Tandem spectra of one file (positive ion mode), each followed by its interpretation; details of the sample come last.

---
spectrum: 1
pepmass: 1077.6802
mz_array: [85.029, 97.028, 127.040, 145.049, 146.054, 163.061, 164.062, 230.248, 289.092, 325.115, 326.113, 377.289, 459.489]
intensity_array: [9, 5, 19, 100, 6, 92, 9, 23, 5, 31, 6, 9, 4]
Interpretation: Fragments with one fitting formula: 127.040 C6H7O3+, 97.028 C5H5O2+, 85.029 C4H5O2+. Formula: undetermined. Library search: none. Observed at 6.7 min.

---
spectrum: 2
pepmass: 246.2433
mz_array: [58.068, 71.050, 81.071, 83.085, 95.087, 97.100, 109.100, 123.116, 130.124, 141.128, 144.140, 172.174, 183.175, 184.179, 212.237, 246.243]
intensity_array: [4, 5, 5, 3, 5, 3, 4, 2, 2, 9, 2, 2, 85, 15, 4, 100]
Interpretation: Best ion formula, uncertain: C14H32NO2+. Estimated probability 0.86. Observed at 6.1 min.
Assigned peaks: 71.050 C4H7O+; 95.087 C7H11+; 183.175 C12H23O+ loss of C2H9NO; 246.243 C14H32NO2+ (precursor)

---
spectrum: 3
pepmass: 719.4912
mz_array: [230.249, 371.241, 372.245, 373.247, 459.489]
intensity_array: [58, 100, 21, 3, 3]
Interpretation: Ion C36H72NaO12+, likely [2M+Na]+ of C18H36O6; structure open. This ion alone may not settle the call. Estimated probability 0.80. Observed at 6.4 min.
Assigned peaks: 371.241 C18H36NaO6+

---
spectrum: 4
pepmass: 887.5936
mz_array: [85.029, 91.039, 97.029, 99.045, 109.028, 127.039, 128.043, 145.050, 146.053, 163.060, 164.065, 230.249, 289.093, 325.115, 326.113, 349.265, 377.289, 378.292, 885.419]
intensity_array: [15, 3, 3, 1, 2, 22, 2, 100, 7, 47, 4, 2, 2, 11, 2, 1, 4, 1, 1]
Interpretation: Fragments with one fitting formula: 127.039 C6H7O3+, 85.029 C4H5O2+. Formula: undetermined. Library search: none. Observed at 6.4 min.

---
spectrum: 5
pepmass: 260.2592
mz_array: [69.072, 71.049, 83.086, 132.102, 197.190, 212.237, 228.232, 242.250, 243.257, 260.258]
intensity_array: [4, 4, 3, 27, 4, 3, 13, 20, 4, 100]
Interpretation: Best ion formula, uncertain: C15H34NO2+. Estimated probability 0.75. Observed at 6.1 min.
Assigned peaks: 71.049 C4H7O+; 83.086 C6H11+; 132.102 C6H14NO2+; 197.190 C13H25O+ loss of C2H9NO; 212.237 C14H30N+ loss of CH4O2; 228.232 C14H30NO+ loss of CH4O; 260.258 C15H34NO2+ (precursor)

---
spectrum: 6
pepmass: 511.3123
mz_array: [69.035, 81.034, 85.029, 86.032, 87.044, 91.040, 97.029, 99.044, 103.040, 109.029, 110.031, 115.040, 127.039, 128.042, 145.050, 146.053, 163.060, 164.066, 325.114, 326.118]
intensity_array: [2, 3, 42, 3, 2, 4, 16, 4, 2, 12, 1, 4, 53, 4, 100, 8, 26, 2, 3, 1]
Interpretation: [M+H]+ of C24H46O11; a weak lead is CCCCCCCCCCCCOC1OC(CO)C(OC2OC(CO)C(O)C(O)C2O)C(O)C1O or something close to it. Estimated probability 0.65. Observed at 6.1 min.
Possible structures for C24H46O11 [M+H]+ (probability): CCCCCCCCCCCCOC1OC(CO)C(OC2OC(CO)C(O)C(O)C2O)C(O)C1O 23%; CCCCCCCCCCCCOC1OC(COC2OC(CO)C(O)C(O)C2O)C(O)C(O)C1O 16%; CCCCCCCCCCCCOC1OC(CO)C(O)C(O)C1OC1OC(CO)C(O)C(O)C1O 4%; none of these 57%
Assigned peaks: 85.029 C4H5O2+; 97.029 C5H5O2+; 99.044 C5H7O2+; 109.029 C6H5O2+; 127.039 C6H7O3+; 145.050 C6H9O4+; 163.060 C6H11O5+

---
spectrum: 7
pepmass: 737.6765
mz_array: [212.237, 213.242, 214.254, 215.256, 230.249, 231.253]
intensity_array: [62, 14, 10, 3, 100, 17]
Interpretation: Formula candidates: C45H89N2O5+ (68% of fragment height). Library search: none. Observed at 7.1 min.

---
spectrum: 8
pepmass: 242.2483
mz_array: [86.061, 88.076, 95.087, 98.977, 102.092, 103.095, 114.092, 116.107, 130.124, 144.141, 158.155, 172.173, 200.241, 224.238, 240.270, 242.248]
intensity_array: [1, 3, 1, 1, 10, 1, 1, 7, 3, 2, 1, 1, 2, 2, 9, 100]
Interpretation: Best ion formula, uncertain: C15H32NO+. The call may need more than this one scan. Estimated probability 0.79. Observed at 7.8 min.
Possible structures for C15H31NO [M+H]+ (probability): N-methyltetradecanamide, CCCCCCCCCCCCCC(=O)NC 7%; Pentadecanamide, CCCCCCCCCCCCCCC(N)=O 4%; none of these 89%
Assigned peaks: 88.076 C4H10NO+; 95.087 C7H11+; 102.092 C5H12NO+; 114.092 C6H12NO+; 116.107 C6H14NO+; 130.124 C7H16NO+; 158.155 C9H20NO+ loss of C6H12; 224.238 C15H30N+ loss of H2O; 242.248 C15H32NO+ (precursor)

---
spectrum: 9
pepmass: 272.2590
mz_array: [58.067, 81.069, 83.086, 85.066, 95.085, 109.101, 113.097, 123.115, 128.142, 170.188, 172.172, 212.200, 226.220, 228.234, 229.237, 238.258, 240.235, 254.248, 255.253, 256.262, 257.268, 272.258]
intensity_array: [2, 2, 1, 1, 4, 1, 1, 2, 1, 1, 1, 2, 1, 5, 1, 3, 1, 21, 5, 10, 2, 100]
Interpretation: Composition C16H34NO2+; not identified further. Observed at 6.1 min.

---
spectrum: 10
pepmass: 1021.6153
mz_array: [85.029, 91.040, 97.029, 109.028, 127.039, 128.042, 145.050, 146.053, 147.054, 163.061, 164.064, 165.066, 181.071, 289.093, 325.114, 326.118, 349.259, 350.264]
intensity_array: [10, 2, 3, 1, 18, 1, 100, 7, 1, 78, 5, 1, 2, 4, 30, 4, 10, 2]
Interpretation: Best ion formula, uncertain: C48H93O22+. This ion alone may not settle the call. Estimated probability 0.52. Observed at 6.0 min.
Assigned peaks: 85.029 C4H5O2+; 127.039 C6H7O3+; 145.050 C6H9O4+; 163.061 C6H11O5+; 289.093 C12H17O8+; 325.114 C12H21O10+; 349.259 C18H37O6+

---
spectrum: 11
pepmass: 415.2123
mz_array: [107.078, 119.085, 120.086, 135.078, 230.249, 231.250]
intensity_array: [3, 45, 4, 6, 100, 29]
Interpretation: Best ion formula, uncertain: C24H31O6+. Some main peaks are unassigned, so the spectrum may be mixed. Observed at 6.3 min.

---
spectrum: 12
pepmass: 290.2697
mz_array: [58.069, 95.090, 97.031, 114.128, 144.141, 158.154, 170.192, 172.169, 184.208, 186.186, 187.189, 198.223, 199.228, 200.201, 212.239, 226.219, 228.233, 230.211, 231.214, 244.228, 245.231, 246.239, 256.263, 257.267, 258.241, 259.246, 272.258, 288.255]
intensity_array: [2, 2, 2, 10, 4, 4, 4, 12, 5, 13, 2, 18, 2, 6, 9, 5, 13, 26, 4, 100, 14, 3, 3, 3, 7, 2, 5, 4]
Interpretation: Best ion formula, uncertain: C16H36NO3+. Estimated probability 0.81. Observed at 6.1 min.
Assigned peaks: 114.128 C7H16N+; 158.154 C9H20NO+; 172.169 C10H22NO+; 186.186 C11H24NO+; 200.201 C12H26NO+ loss of C4H10O2; 212.239 C14H30N+ loss of C2H6O3; 228.233 C14H30NO+ loss of C2H6O2; 230.211 C13H28NO2+ loss of C3H8O; 244.228 C14H30NO2+ loss of C2H6O; 272.258 C16H34NO2+ loss of H2O

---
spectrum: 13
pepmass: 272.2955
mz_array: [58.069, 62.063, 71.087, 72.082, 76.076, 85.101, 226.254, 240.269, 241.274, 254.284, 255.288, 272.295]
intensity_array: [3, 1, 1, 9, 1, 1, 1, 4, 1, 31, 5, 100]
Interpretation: Ion C17H38NO+, likely [M+H]+ of C17H37NO; structure open. Estimated probability 0.88. Observed at 7.7 min.
Assigned peaks: 240.269 C16H34N+ loss of CH4O; 254.284 C17H36N+ loss of H2O; 272.295 C17H38NO+ (precursor)

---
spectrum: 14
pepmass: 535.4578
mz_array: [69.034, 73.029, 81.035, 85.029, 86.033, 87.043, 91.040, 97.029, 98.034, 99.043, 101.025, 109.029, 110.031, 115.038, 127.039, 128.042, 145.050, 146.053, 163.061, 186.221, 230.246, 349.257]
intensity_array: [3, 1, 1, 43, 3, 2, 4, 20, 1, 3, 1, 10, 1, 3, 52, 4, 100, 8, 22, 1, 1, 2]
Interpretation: Fragments with one fitting formula: 163.061 C6H11O5+, 145.050 C6H9O4+, 109.029 C6H5O2+, 97.029 C5H5O2+. Possible markers: 163.061 (hexose oxonium). Formula: undetermined. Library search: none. Observed at 6.3 min.

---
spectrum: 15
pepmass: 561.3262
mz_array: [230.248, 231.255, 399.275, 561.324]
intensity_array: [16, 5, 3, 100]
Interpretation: Composition C26H50NaO11+; not identified further. This ion alone may not settle the call. Observed at 6.4 min.

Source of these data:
Source given for the study: food metagenome
Instrument: maXis
Sample metadata: method: C18 reverse phase, positive ESI, maXis Impact HD; extract: ethanol-water (9:1)
Study: GFOP - Food - Plate1-26;28
Tags: Food, Global FoodOmics, GFOP, Beverage
